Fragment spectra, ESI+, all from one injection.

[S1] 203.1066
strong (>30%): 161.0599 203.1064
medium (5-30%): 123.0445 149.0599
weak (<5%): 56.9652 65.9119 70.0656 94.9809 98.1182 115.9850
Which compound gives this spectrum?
Precursor loses C3H6 to 161.0599. By mass alone: 123.0445 C7H7O2+, 70.0656 C4H8N+. No confident formula. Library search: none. It comes off at 3.7 min.

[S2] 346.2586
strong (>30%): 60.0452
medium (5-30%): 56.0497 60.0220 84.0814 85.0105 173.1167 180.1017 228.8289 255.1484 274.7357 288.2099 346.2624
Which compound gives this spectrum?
By mass alone: 84.0814 C5H10N+, 60.0452 C2H6NO+, 56.0497 C3H6N+. Ranked ion formulas (unconfirmed): C18H36NO5+ 0.48. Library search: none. It comes off at 3.8 min.

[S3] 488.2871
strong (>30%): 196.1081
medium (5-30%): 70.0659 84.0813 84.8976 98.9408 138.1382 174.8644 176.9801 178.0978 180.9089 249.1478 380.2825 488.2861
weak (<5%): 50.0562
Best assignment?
By mass alone: 84.0813 C5H10N+, 70.0659 C4H8N+. No confident formula. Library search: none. It comes off at 3.7 min.

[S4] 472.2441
strong (>30%): 180.1017 [C10H14NO2+] 347.1600 [C18H23N2O5+]
medium (5-30%): 70.0659 [C4H8N+] 86.0969 [C5H12N+] 124.0761 [C7H10NO+] 168.0663 [C8H10NO3+] 181.1063 303.1703 [C17H23N2O3+]
weak (<5%): 82.9010 221.8638 237.0728 293.0833
What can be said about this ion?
Tentative composition C25H34N3O6+. Another ion of the same compound would help confirm this. It comes off at 3.8 min.

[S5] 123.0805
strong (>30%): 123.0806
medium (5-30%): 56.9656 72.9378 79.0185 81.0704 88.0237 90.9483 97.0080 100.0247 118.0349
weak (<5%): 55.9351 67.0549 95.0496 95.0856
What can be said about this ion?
C8H11O+; most likely C8H10O as [M+H]+. No structure assigned. It comes off at 3.8 min.

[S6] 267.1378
strong (>30%): 107.0495 [C7H7O+] 133.0648 [C9H9O+]
medium (5-30%): 121.0649 [C8H9O+] 147.0799 [C10H11O+] 159.0804 [C11H11O+] 267.1388 [C18H19O2+ precursor]
weak (<5%): 173.0953 253.1169
Identity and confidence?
C18H19O2+; most likely C18H18O2 as [M+H]+. No structure assigned. It comes off at 3.7 min.
Ranked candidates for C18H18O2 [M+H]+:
  4b,5,6,10b,11,12-hexahydrochrysene-2,8-diol, Oc1ccc2c(c1)CCC1c3ccc(O)cc3CCC21: 8%
  Oc1ccc2c(c1)CCC1(C2)Cc2ccc(O)cc2C1: 5%
  Oc1ccc2c(c1)CC1(CC2)Cc2ccc(O)cc2C1: 4%
  none of these: 83%

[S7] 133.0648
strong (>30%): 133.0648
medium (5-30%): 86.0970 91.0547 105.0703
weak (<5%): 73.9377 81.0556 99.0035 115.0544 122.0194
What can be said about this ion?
Precursor loses H2O to 115.0544, CO to 105.0703, C2H2O to 91.0547. By mass alone: 115.0544 C9H7+, 105.0703 C8H9+, 91.0547 C7H7+, 86.0970 C5H12N+. Commonly read as 91.0547 (benzyl or tropylium), 86.0970 (leucine or isoleucine immonium), though other structures fit. No confident formula. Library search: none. It comes off at 3.7 min.

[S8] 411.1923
strong (>30%): 177.0544 [C10H9O3+ feruloyl acylium]
medium (5-30%): 56.0337 56.9536 84.0815 [C5H10N+] 86.0968 [C5H12N+] 145.0286 [C9H5O2+] 147.0440 [C9H7O2+ coumaroyl acylium] 235.1442 [C13H19N2O2+] 265.1540 [C14H21N2O3+] 378.7448
What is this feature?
Likely COc1cc(C=CC(=O)NCCCCNC(=O)C=Cc2ccc(O)cc2)ccc1O (C23H26N2O5, [M+H]+). Likely class: Cinnamic acids and derivatives. It comes off at 3.7 min.
Ranked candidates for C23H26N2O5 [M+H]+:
  COc1cc(C=CC(=O)NCCCCNC(=O)C=Cc2ccc(O)cc2)ccc1O: 71%
  Coumaroyl feruloylputrescine, COc1cc(C=CC(=O)N(CCCCN)C(=O)C=Cc2ccc(O)cc2)ccc1O: 4%
  none of these: 25%

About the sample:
Species: Rattus norvegicus
Acquired on: Q Exactive
This injection: latitude and longitude as deposited: 42.06 N, 87.67 W; extract: methanol-water methanol-water (1:1); treatment: control diet; material: feces; method: C18 reverse phase, positive mode, Q Exactive; strain: Sprague Dawley; time: time point 1
Project: ONR Primary - Stool and Plasma
